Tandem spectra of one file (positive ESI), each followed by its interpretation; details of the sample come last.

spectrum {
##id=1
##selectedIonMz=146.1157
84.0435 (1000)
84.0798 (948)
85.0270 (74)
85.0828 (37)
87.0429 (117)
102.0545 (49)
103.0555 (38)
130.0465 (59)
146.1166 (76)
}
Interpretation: Low-mass fragments fit 87.0429 C4H7O2+, 84.0798 C5H10N+. RT = 0.3 min

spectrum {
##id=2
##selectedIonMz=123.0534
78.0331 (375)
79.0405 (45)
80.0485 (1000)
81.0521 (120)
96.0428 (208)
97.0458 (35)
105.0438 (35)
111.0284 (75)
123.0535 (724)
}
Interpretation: Precursor loses HCN to 96.0428. Low-mass fragments fit 80.0485 C5H6N+, 78.0331 C5H4N+. RT = 0.3 min

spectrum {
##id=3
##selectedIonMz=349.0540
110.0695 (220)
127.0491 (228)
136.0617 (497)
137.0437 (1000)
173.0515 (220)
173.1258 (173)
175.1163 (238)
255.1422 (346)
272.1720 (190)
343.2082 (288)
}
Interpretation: Ion C10H14N4O8P+, likely [M+H]+ of C10H13N4O8P; structure open. RT = 0.3 min

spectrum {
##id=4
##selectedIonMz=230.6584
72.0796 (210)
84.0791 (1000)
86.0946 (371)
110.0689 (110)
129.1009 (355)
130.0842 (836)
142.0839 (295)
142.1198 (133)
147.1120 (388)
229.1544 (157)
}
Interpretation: No annotation. RT = 0.4 min

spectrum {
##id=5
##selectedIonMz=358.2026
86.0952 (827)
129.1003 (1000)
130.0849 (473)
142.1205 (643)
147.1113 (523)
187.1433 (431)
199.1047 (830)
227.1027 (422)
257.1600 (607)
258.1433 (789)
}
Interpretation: Low-mass fragments fit 147.1113 C6H15N2O2+, 86.0952 C5H12N+. RT = 0.5 min

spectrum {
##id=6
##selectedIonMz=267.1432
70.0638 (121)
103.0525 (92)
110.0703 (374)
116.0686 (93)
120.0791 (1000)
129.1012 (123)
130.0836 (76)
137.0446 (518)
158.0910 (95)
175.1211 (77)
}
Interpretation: Low-mass fragments fit 120.0791 C8H10N+, 116.0686 C5H10NO2+, 103.0525 C8H7+, 70.0638 C4H8N+. RT = 0.5 min

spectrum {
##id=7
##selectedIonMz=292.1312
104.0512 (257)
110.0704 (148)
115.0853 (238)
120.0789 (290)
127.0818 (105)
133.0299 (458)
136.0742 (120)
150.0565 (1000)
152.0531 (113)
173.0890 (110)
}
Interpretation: Ion formula probably C11H22N3O4S+. Class: Carboxylic acids and derivatives. RT = 0.5 min.
Ranked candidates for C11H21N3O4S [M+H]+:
  Ala-Ala-Met, CSCCC(NC(=O)C(C)NC(=O)C(C)N)C(=O)O (0.15)
  not listed (0.85)

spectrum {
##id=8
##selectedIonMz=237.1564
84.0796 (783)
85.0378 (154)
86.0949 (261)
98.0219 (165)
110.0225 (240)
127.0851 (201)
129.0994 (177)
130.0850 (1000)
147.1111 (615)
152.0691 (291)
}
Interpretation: Low-mass fragments fit 147.1111 C6H15N2O2+, 86.0949 C5H12N+, 85.0378 C3H5N2O+, 84.0796 C5H10N+. RT = 0.5 min

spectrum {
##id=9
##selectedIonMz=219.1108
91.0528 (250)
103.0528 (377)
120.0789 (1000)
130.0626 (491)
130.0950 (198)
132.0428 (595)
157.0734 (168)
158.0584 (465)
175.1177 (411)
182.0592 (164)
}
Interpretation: Low-mass fragments fit 120.0789 C8H10N+, 103.0528 C8H7+, 91.0528 C7H7+. RT = 0.6 min

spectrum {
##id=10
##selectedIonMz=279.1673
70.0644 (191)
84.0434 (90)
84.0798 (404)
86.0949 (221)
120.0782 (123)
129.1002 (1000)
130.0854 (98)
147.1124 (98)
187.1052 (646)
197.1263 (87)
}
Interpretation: Low-mass fragments fit 130.0854 C6H12NO2+, 86.0949 C5H12N+, 84.0798 C5H10N+, 84.0434 C4H6NO+, 70.0644 C4H8N+. RT = 0.6 min

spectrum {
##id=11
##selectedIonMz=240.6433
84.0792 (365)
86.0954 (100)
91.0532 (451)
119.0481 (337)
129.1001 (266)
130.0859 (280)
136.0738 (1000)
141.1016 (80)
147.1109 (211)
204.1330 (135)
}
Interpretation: No annotation. RT = 0.7 min

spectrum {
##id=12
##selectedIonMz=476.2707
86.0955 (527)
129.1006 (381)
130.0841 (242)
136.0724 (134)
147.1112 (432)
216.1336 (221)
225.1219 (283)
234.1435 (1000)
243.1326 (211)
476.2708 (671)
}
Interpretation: Tentative formulas, best first: C20H38N5O8+ (score 0.19, explains 91%). Low-mass fragments fit 147.1112 C6H15N2O2+, 86.0955 C5H12N+. RT = 0.7 min

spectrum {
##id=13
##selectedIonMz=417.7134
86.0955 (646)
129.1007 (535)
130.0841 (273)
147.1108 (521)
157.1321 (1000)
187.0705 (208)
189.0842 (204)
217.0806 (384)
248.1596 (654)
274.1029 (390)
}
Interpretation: Low-mass fragments fit 147.1108 C6H15N2O2+, 86.0955 C5H12N+. RT = 0.7 min

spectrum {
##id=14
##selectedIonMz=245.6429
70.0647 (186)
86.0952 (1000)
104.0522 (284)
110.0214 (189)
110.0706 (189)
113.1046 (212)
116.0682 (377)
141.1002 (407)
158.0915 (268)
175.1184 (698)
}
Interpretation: Not annotated. RT = 0.7 min

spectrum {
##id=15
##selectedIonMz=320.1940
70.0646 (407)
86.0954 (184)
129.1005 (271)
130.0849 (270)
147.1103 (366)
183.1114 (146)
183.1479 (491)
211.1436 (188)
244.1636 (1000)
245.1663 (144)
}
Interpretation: Low-mass fragments fit 147.1103 C6H15N2O2+, 86.0954 C5H12N+, 70.0646 C4H8N+. RT = 0.8 min

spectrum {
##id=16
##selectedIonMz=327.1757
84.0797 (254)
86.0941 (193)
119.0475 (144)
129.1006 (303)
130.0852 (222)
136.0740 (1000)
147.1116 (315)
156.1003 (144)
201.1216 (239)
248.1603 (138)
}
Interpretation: Precursor loses C6H12O6 to 147.1116. Low-mass fragments fit 84.0797 C5H10N+. RT = 0.8 min

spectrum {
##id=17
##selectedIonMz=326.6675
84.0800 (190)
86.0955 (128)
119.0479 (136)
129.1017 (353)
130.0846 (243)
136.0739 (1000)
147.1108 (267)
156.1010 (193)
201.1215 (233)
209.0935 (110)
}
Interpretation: Low-mass fragments fit 86.0955 C5H12N+, 84.0800 C5H10N+. RT = 0.8 min

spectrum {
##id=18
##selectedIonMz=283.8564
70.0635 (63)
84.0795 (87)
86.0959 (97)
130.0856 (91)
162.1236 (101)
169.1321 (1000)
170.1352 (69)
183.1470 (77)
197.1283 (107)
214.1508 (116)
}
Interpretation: Low-mass fragments fit 70.0635 C4H8N+. RT = 0.9 min

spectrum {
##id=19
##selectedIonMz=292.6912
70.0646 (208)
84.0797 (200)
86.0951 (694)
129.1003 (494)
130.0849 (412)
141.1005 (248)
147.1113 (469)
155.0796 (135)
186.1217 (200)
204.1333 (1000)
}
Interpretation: Low-mass fragments fit 86.0951 C5H12N+, 84.0797 C5H10N+, 70.0646 C4H8N+. RT = 0.9 min

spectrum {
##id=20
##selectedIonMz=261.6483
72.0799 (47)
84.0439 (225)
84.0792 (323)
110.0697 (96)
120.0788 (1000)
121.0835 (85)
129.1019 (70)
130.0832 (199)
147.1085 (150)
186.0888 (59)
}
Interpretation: Unknown. RT = 1.0 min

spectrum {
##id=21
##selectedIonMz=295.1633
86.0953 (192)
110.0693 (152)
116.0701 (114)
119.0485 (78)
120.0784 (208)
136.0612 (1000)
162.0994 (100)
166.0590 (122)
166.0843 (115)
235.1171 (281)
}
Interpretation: Peaks explained: 166.0843 C9H12NO2+, 116.0701 C5H10NO2+, 86.0953 C5H12N+. [M+H]+ of C15H22N2O4; a weak lead is H-Leu-Tyr-OH, CC(C)CC(N)C(=O)NC(Cc1ccc(O)cc1)C(=O)O or something close to it. Class: Carboxylic acids and derivatives. RT = 1.1 min.
Ranked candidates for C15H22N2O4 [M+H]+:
  H-Leu-Tyr-OH, CC(C)CC(N)C(=O)NC(Cc1ccc(O)cc1)C(=O)O (0.10)
  Ile-Tyr, CCC(C)C(N)C(=O)NC(Cc1ccc(O)cc1)C(=O)O (0.04)
  not listed (0.86)

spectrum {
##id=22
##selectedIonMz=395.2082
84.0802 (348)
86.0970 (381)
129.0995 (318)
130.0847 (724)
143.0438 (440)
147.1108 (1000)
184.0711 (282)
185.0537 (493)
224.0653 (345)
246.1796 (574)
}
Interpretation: Low-mass fragments fit 147.1108 C6H15N2O2+, 84.0802 C5H10N+. RT = 1.3 min

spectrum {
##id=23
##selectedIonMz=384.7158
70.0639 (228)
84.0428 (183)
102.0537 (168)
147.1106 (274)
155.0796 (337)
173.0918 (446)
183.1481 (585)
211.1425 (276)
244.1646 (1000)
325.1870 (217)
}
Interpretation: Low-mass fragments fit 147.1106 C6H15N2O2+, 102.0537 C4H8NO2+, 84.0428 C4H6NO+, 70.0639 C4H8N+. RT = 1.4 min

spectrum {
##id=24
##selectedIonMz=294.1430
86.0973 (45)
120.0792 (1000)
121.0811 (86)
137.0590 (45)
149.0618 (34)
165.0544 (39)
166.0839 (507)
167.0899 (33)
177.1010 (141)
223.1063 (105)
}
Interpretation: Fragments: 223.1063 C11H15N2O3+, 177.1010 C10H13N2O+, 166.0839 C9H12NO2+, 120.0792 C8H10N+. Likely Ala-Gly-Phe, CC(N)C(=O)NCC(=O)NC(Cc1ccccc1)C(=O)O or a close isomer (C14H19N3O4, [M+H]+). Class: Polypeptides. RT = 1.4 min.
Ranked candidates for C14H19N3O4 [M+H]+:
  Ala-Gly-Phe, CC(N)C(=O)NCC(=O)NC(Cc1ccccc1)C(=O)O (0.74)
  not listed (0.26)

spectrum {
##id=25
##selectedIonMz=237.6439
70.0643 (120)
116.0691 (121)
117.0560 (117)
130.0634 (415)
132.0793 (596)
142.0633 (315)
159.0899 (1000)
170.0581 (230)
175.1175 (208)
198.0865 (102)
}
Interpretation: Unknown. RT = 2.2 min

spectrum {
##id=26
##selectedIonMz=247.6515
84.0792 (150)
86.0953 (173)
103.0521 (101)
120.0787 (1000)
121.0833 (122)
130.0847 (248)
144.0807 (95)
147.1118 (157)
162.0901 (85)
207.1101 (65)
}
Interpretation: No confident match or formula. RT = 2.3 min

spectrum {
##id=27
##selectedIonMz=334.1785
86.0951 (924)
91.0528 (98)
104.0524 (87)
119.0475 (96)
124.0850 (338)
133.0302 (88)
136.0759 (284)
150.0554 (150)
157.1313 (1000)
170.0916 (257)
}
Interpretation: Tentative formulas, best first: C14H28N3O4S+ (score 0.11, explains 68%). Low-mass fragments fit 124.0850 C6H10N3+, 91.0528 C7H7+, 86.0951 C5H12N+. RT = 2.5 min

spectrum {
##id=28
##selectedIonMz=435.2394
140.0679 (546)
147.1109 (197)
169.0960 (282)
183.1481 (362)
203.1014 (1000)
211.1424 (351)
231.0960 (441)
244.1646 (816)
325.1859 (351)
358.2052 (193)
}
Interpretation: Probably not a sample metabolite as such: magnesium adduct ion, MgC15H38N3O8Na+. RT = 2.5 min

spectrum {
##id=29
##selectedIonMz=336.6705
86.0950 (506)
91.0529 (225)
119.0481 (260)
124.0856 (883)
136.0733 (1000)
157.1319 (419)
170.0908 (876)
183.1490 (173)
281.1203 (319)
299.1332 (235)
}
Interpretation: Low-mass fragments fit 91.0529 C7H7+, 86.0950 C5H12N+. RT = 2.5 min

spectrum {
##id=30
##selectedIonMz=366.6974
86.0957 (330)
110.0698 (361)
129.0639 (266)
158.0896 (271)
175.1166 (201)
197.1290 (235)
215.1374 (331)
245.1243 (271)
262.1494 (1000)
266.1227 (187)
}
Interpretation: Low-mass fragments fit 129.0639 C5H9N2O2+, 110.0698 C5H8N3+, 86.0957 C5H12N+. RT = 2.6 min

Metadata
Source given for the study: food metagenome
Acquired on: maXis
Method: dilution 10x
Material: usipa (boiled maize flour)
Data set: GFOP - subsets - Qemistree
MassIVE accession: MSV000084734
